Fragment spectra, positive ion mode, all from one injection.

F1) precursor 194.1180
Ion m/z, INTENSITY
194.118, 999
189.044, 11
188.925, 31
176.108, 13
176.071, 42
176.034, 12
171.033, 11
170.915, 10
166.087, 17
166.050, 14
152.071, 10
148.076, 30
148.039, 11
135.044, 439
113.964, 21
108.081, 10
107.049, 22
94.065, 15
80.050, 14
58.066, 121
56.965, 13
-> [M]+ of C11H16NO2; a weak lead is (4-carboxyphenyl)methyl-trimethylazanium, C[N+](C)(C)Cc1ccc(C(=O)O)cc1 or something close to it. Observed at 37 s.
Structure candidates for C11H16NO2 [M]+, most likely first: (4-carboxyphenyl)methyl-trimethylazanium, C[N+](C)(C)Cc1ccc(C(=O)O)cc1, p=0.49; (3-carboxyphenyl)methyl-trimethylazanium, C[N+](C)(C)Cc1cccc(C(=O)O)c1, p=0.06; not listed, p=0.45

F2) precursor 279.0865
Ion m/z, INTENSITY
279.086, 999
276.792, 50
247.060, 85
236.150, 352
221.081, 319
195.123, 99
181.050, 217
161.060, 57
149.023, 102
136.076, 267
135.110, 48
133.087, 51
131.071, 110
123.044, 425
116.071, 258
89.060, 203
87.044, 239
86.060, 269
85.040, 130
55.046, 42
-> Neutral losses: CH4O to 247.060. Low-mass fragments fit 136.076 C8H10NO+, 123.044 C7H7O2+, 116.071 C5H10NO2+, 87.044 C4H7O2+, 86.060 C4H8NO+. Observed at 37 s.

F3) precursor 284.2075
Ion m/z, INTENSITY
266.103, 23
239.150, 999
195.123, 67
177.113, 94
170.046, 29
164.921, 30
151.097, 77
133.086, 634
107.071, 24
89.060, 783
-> Main product ions: 239.150 C10H23O6+, 151.097 C6H15O4+, 133.086 C6H13O3+, 89.060 C4H9O2+. Tentatively 3,6,9,12,15-Pentaoxaheptadecan-1-ol, CCOCCOCCOCCOCCOCCO (C12H26O6, [M+NH4]+). Observed at 39 s.
Structure candidates for C12H26O6 [M+NH4]+, most likely first: 3,6,9,12,15-Pentaoxaheptadecan-1-ol, CCOCCOCCOCCOCCOCCO, p=0.55; not listed, p=0.45

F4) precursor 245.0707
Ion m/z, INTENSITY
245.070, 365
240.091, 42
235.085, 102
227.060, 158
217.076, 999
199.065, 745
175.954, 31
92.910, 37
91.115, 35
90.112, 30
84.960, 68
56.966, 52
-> Reads as metal adduct ion. Observed at 43 s.

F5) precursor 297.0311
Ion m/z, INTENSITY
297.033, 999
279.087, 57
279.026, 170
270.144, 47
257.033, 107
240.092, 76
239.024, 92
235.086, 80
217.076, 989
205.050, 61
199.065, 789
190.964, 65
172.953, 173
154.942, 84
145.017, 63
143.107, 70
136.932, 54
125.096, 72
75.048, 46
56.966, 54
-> Unknown. Observed at 44 s.

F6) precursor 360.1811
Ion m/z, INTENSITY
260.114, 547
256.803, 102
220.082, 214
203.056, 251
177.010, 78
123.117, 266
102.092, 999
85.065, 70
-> Low-mass fragments fit 123.117 C9H15+, 102.092 C5H12NO+, 85.065 C5H9O+. Observed at 45 s.

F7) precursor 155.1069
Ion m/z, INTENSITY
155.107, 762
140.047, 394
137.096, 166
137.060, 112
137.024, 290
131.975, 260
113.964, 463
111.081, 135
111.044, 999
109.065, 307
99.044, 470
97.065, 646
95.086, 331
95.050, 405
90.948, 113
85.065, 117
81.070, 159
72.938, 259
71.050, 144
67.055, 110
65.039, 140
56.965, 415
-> Assigned ions: 111.044 C6H7O2+, 97.065 C6H9O+. Ion C9H15O2+, likely [M+H]+ of C9H14O2; structure open. Observed at 46 s.

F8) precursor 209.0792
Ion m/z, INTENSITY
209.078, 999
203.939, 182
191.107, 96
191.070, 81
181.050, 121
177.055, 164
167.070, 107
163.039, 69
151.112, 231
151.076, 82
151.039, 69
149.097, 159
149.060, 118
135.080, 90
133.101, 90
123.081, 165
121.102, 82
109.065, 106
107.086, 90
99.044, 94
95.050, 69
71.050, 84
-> Best ion formula, uncertain: C9H14NaO4+. Observed at 49 s.

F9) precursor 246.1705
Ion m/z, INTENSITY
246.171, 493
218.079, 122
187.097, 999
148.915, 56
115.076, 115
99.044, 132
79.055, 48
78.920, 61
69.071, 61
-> Main product ions: 187.097 C9H15O4+, 115.076 C6H11O2+, 99.044 C5H7O2+, 69.071 C5H9+. Ion C12H24NO4+, likely [M]+ of C12H24NO4; structure open. Observed at 51 s.

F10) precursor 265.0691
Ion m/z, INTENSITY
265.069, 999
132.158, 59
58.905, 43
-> The ion is C11H14NaO6+. Another ion of the same compound would help confirm this. Observed at 53 s.

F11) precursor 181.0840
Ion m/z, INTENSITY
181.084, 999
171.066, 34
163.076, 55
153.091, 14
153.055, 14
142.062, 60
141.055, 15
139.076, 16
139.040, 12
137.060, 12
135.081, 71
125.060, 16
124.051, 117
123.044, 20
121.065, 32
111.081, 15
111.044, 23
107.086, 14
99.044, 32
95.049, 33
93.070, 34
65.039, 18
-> Low-mass fragments fit 142.062 C5H8N3O2+, 125.060 C7H9O2+, 124.051 C5H6N3O+, 111.044 C6H7O2+, 99.044 C5H7O2+. Observed at 54 s.

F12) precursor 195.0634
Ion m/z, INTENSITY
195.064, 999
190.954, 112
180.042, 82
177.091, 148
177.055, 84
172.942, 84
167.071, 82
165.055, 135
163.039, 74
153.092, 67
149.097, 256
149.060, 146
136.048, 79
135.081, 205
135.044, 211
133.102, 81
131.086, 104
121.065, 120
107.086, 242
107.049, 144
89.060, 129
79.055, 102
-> Assigned ions: 135.044 C8H7O2+, 107.049 C7H7O+, 89.060 C4H9O2+. Best ion formula, uncertain: C8H12NaO4+. Observed at 55 s.

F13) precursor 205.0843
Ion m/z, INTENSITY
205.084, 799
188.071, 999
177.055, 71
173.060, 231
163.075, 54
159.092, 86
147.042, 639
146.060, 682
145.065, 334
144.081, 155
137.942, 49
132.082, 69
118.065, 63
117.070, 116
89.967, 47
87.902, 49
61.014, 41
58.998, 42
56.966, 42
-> Best ion formula, uncertain: C10H14NaO3+. This scan alone may not settle the call. Some main peaks are unassigned, so the spectrum may be mixed. Observed at 59 s.

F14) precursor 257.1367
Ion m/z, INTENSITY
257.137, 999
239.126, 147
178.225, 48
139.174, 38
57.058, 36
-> Best ion formula, uncertain: C11H22NaO5+. This scan alone may not settle the call. Observed at 59 s.

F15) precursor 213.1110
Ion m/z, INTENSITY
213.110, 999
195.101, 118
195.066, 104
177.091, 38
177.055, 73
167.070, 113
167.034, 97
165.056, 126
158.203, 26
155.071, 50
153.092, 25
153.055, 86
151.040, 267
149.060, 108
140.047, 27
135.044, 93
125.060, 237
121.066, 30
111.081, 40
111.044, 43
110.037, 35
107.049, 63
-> Best ion formula, uncertain: C9H18NaO4+. The call may need more than this one scan. Observed at 60 s.

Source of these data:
Organism or sample type: Homo sapiens
Mass spectrometer: Q Exactive
Material: skin swab
Clinical group: Staphylococcus aureus device infection
Method: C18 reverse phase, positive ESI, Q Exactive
Treatment: bacteriophage therapy with antibiotics
Time: day 22
Extract: ethanol-water (1:1)
Project: Bacteriophage
